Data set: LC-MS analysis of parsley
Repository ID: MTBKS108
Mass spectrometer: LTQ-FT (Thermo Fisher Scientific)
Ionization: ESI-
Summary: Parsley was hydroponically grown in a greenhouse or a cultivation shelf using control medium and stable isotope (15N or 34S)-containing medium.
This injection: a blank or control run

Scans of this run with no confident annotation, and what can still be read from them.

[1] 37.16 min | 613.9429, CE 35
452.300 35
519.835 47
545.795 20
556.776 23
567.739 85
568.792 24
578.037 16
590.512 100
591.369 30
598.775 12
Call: Likely inorganic or metal-containing ion. The spectrum may be mixed.

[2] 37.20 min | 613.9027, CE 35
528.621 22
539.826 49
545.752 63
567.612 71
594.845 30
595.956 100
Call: Likely inorganic or metal-containing ion. The spectrum may be mixed.

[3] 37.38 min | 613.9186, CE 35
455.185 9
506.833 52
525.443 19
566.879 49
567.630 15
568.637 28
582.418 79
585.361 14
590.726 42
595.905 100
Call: Likely inorganic or metal-containing ion. The spectrum may be mixed.

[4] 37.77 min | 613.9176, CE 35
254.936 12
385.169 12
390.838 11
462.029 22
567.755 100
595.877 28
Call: Likely inorganic or metal-containing ion. The spectrum may be mixed.

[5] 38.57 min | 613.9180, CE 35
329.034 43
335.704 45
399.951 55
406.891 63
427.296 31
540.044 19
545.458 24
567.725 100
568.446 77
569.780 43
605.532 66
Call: Likely inorganic or metal-containing ion. The spectrum may be mixed.

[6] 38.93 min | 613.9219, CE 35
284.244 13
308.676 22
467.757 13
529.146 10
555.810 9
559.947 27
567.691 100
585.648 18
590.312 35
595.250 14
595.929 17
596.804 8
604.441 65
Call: Likely inorganic or metal-containing ion. The spectrum may be mixed.

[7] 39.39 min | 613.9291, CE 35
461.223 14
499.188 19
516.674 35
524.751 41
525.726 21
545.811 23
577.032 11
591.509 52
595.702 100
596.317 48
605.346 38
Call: Likely inorganic or metal-containing ion. The spectrum may be mixed.

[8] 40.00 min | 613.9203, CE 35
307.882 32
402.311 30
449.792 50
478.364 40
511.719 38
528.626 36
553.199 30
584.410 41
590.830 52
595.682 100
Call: Likely inorganic or metal-containing ion. The spectrum may be mixed.

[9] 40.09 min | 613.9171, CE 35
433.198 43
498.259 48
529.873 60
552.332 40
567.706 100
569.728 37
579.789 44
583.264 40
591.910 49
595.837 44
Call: Likely inorganic or metal-containing ion. The spectrum may be mixed.

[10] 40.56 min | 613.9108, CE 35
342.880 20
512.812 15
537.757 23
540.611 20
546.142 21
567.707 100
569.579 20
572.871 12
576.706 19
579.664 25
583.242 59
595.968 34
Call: Likely inorganic or metal-containing ion. The spectrum may be mixed.

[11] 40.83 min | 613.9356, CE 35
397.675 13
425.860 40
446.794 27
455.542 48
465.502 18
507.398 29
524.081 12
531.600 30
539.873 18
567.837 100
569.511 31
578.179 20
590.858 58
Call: Likely inorganic or metal-containing ion. The spectrum may be mixed.

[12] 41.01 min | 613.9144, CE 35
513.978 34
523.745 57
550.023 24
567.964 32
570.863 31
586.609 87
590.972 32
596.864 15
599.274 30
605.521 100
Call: Likely inorganic or metal-containing ion. The spectrum may be mixed.

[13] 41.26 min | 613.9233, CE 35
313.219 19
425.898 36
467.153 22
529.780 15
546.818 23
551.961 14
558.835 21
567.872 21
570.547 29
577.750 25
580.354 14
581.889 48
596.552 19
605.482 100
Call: Likely inorganic or metal-containing ion. The spectrum may be mixed.

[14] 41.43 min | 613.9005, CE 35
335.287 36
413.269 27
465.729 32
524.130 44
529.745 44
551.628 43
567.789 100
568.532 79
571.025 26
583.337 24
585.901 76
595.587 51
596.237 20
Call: Likely inorganic or metal-containing ion. The spectrum may be mixed.

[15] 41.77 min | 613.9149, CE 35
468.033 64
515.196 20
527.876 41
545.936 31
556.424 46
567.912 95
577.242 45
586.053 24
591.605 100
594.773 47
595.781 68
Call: Likely inorganic or metal-containing ion. The spectrum may be mixed.

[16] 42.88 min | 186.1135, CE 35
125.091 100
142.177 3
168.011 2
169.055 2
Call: Best ion formula, uncertain: C9H16NO3-. Much of the strong signal is not assigned to this ion.

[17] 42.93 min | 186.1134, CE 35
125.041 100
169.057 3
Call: Best ion formula, uncertain: C9H16NO3-. Much of the strong signal is not assigned to this ion.

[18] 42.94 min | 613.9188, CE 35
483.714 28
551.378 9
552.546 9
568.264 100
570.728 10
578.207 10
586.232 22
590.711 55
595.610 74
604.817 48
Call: Likely inorganic or metal-containing ion. The spectrum may be mixed.

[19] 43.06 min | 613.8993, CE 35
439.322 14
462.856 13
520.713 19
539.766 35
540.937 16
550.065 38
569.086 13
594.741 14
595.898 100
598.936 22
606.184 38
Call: Likely inorganic or metal-containing ion. The spectrum may be mixed.
